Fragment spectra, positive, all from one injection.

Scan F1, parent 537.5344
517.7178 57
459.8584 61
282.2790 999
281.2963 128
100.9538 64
[M+H]+ of C34H68N2O2; a weak lead is N-[2-(hexadecanoylamino)ethyl]hexadecanamide, CCCCCCCCCCCCCCCC(=O)NCCNC(=O)CCCCCCCCCCCCCCC or something close to it. Estimated probability 0.52. It comes off at 19.8 min. CE 50.
Ranked candidates for C34H68N2O2 [M+H]+: N-[2-(hexadecanoylamino)ethyl]hexadecanamide, CCCCCCCCCCCCCCCC(=O)NCCNC(=O)CCCCCCCCCCCCCCC, p=0.52 | 2-hexyl-N-[2-(2-hexyldecanoylamino)ethyl]decanamide, CCCCCCCCC(CCCCCC)C(=O)NCCNC(=O)C(CCCCCC)CCCCCCCC, p=0.08 | something else, p=0.40
Fragment ions: 282.2790: C18H36NO+

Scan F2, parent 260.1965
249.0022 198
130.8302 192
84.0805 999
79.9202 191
Best ion formula, uncertain: C12H26N3O3+. Estimated probability 0.52. It comes off at 19.8 min. CE 50.
Fragment ions: 84.0805: C5H10N+

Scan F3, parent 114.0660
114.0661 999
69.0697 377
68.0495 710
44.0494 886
Likely formula C4H7N3O ([M+H]+, ion C4H8N3O+). The spectrum may be mixed. It comes off at 19.8 min. CE 50.

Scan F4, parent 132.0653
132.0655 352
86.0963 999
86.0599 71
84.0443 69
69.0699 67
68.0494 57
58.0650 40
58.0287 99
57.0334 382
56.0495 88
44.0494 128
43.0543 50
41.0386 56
The ion is C5H10NO3+. Much of the strong signal is not assigned to this ion. The spectrum may be mixed. It comes off at 19.8 min. CE 50.

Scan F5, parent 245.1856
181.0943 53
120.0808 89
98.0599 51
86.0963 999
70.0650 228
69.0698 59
[M+H]+ of C12H24N2O3; a weak lead is H-Leu-Ile-OH, CCC(C)C(NC(=O)C(N)CC(C)C)C(=O)O or something close to it. Estimated probability 0.58. It comes off at 19.8 min. CE 50.
Fragment ions: 120.0808: C8H10N+ | 98.0599: C5H8NO+ | 86.0963: C5H12N+ | 70.0650: C4H8N+ | 69.0698: C5H9+

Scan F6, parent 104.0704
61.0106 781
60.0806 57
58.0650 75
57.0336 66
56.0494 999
Likely formula C4H9NO2 ([M+H]+, ion C4H10NO2+). Estimated probability 0.86. It comes off at 19.8 min. CE 50.
Ranked candidates for C4H9NO2 [M+H]+: (3-aminooxetan-3-yl)methanol, NC1(CO)COC1, p=0.11 | something else, p=0.89
Fragment ions: 60.0806: C3H10N+ (CO2 lost) | 58.0650: C3H8N+ (CH2O2 lost) | 57.0336: C3H5O+ (CH5NO lost) | 56.0494: C3H6N+ (CH4O2 lost)

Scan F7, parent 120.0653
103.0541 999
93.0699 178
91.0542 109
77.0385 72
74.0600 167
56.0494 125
The ion is C4H10NO3+. The spectrum may be mixed. It comes off at 19.8 min. CE 50.

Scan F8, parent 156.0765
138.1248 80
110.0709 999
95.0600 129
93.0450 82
Likely formula C6H9N3O2 ([M+H]+, ion C6H10N3O2+). Estimated probability 0.83. It comes off at 19.8 min. CE 50.
Ranked candidates for C6H9N3O2 [M+H]+: histidine, NC(Cc1c[nH]cn1)C(=O)O, p=0.42 | 3-Imidazolyl-alanine, NC(Cc1ncc[nH]1)C(=O)O, p=0.04 | something else, p=0.54
Fragment ions: 110.0709: C5H8N3+ (CH2O2 lost) | 95.0600: C5H7N2+ (CH3NO2 lost) | 93.0450: C5H5N2+ (CH5NO2 lost)

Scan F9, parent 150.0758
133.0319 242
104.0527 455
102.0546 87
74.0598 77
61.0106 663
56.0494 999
Likely formula C5H11NO4 ([M+H]+, ion C5H12NO4+). Much of the strong signal is not assigned to this ion. The spectrum may be mixed. It comes off at 19.8 min. CE 50.

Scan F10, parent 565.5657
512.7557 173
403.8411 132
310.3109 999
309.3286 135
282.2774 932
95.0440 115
Likely formula C36H72N2O2 ([M+H]+, ion C36H73N2O2+). It comes off at 19.8 min. CE 50.

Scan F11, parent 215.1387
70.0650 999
Likely H-Pro-Val-OH, CC(C)C(NC(=O)C1CCCN1)C(=O)O or a close isomer (C10H18N2O3, [M+H]+). Class: Carboxylic acids and derivatives. Estimated probability 0.78. It comes off at 19.9 min. CE 50.
Ranked candidates for C10H18N2O3 [M+H]+: H-Pro-Val-OH, CC(C)C(NC(=O)C1CCCN1)C(=O)O, p=0.78 | something else, p=0.22
Fragment ions: 70.0650: C4H8N+

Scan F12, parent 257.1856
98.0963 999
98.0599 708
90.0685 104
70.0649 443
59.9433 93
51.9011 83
Best ion formula, uncertain: C13H25N2O3+. Estimated probability 0.83. The spectrum may be mixed. It comes off at 19.9 min. CE 50.
Fragment ions: 98.0963: C6H12N+ | 98.0599: C5H8NO+ | 70.0649: C4H8N+

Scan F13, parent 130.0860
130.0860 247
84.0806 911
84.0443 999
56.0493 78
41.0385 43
[M+H]+ of C6H11NO2; best candidate, uncertain: Pipecolic acid, O=C(O)C1CCCCN1. Class: Carboxylic acids and derivatives. Estimated probability 0.70. The spectrum may be mixed. It comes off at 19.9 min. CE 50.
Ranked candidates for C6H11NO2 [M+H]+: Pipecolic acid, O=C(O)C1CCCCN1, p=0.70 | something else, p=0.30
Fragment ions: 130.0860: C6H12NO2+ (precursor) | 84.0806: C5H10N+ (CH2O2 lost) | 84.0443: C4H6NO+ (C2H6O lost) | 56.0493: C3H6N+ (C3H6O2 lost) | 41.0385: C3H5+ (C3H7NO2 lost)

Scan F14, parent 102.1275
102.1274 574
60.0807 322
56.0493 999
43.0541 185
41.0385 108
Likely formula C6H15N ([M+H]+, ion C6H16N+). It comes off at 19.9 min. CE 50.

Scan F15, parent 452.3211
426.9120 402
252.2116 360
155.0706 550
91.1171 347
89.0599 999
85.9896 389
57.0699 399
[M+NH4]+ of C22H42O8; best candidate, uncertain: Bis[2-(2-butoxyethoxy)ethyl] hexandioate, CCCCOCCOCCOC(=O)CCCCC(=O)OCCOCCOCCCC. A better scan would help confirm this. Estimated probability 0.62. It comes off at 19.9 min. CE 50.
Ranked candidates for C22H42O8 [M+NH4]+: Bis[2-(2-butoxyethoxy)ethyl] hexandioate, CCCCOCCOCCOC(=O)CCCCC(=O)OCCOCCOCCCC, p=0.62 | CCCCCCCCCCCC(=O)OCC(O)C1OCC(OCCO)C1OCCO, p=0.11 | something else, p=0.27
Fragment ions: 155.0706: C8H11O3+ | 89.0599: C4H9O2+ | 57.0699: C4H9+

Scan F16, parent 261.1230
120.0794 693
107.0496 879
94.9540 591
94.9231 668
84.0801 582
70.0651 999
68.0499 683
Best ion formula, uncertain: C14H17N2O3+. Estimated probability 0.71. It comes off at 19.9 min. CE 50.
Ranked candidates for C14H16N2O3 [M+H]+: cyclo(tyrosyl-prolyl), O=C1NC(Cc2ccc(O)cc2)C(=O)N2CCCC12, p=0.08 | 2-(2-aminopent-4-ynoylamino)-3-phenylpropanoic acid, C#CCC(N)C(=O)NC(Cc1ccccc1)C(=O)O (in silico), p=0.05 | something else, p=0.87
Fragment ions: 107.0496: C7H7O+ | 84.0801: C5H10N+ | 70.0651: C4H8N+ | 68.0499: C4H6N+

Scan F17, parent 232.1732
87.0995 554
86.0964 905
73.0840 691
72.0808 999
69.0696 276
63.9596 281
[M+H]+ of C11H22N2O3; a weak lead is ValylIsoleucine, CCC(C)C(NC(=O)C(N)C(C)C)C(=O)O or something close to it. Class: Carboxylic acids and derivatives. What was isolated is the M+1 isotope of that ion. Estimated probability 0.51. It comes off at 19.9 min. CE 50.

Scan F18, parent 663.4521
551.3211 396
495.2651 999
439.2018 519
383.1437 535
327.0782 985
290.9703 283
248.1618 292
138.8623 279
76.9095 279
[M+H]+ of C42H63O4P; a weak lead is Tris(2,4-di-tert-butylphenyl)phosphate, CC(C)(C)c1ccc(OP(=O)(Oc2ccc(C(C)(C)C)cc2C(C)(C)C)Oc2ccc(C(C)(C)C)cc2C(C)(C)C)c(C(C)(C)C)c1 or something close to it. A better scan would help confirm this. Estimated probability 0.52. It comes off at 19.9 min. CE 50.
Ranked candidates for C42H63O4P [M+H]+: Tris(2,4-di-tert-butylphenyl)phosphate, CC(C)(C)c1ccc(OP(=O)(Oc2ccc(C(C)(C)C)cc2C(C)(C)C)Oc2ccc(C(C)(C)C)cc2C(C)(C)C)c(C(C)(C)C)c1, p=0.24 | something else, p=0.76
Fragment ions: 495.2651: C30H40O4P+ | 439.2018: C26H32O4P+ | 327.0782: C18H16O4P+

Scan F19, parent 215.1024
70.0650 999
Likely formula C9H14N2O4 ([M+H]+, ion C9H15N2O4+). Class: Carboxylic acids and derivatives. Estimated probability 0.88. The spectrum may be mixed. It comes off at 19.9 min. CE 50.
Fragment ions: 70.0650: C4H8N+

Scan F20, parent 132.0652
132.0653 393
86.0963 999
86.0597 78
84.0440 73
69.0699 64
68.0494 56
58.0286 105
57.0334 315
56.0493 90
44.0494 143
The ion is C5H10NO3+. Much of the strong signal is not assigned to this ion. The spectrum may be mixed. It comes off at 19.9 min. CE 50.

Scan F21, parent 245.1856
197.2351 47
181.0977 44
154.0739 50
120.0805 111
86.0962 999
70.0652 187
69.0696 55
[M+H]+ of C12H24N2O3; a weak lead is H-Leu-Ile-OH, CCC(C)C(NC(=O)C(N)CC(C)C)C(=O)O or something close to it. Estimated probability 0.57. It comes off at 19.9 min. CE 50.
Fragment ions: 120.0805: C8H10N+ | 86.0962: C5H12N+ | 70.0652: C4H8N+ | 69.0696: C5H9+

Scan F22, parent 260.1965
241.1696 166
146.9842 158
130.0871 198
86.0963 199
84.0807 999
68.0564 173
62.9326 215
Likely formula C12H25N3O3 ([M+H]+, ion C12H26N3O3+). Class: Carboxylic acids and derivatives. A better scan would help confirm this. Estimated probability 0.91. It comes off at 19.9 min. CE 50.
Fragment ions: 130.0871: C6H12NO2+ | 86.0963: C5H12N+ | 84.0807: C5H10N+

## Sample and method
Source: Escherichia coli
Mass spectrometer: Thermo Orbitrap Exploris 240
Strain: clinical isolate
Treatment: untreated growth control
Time: 4 h
Material: culture supernatant
Data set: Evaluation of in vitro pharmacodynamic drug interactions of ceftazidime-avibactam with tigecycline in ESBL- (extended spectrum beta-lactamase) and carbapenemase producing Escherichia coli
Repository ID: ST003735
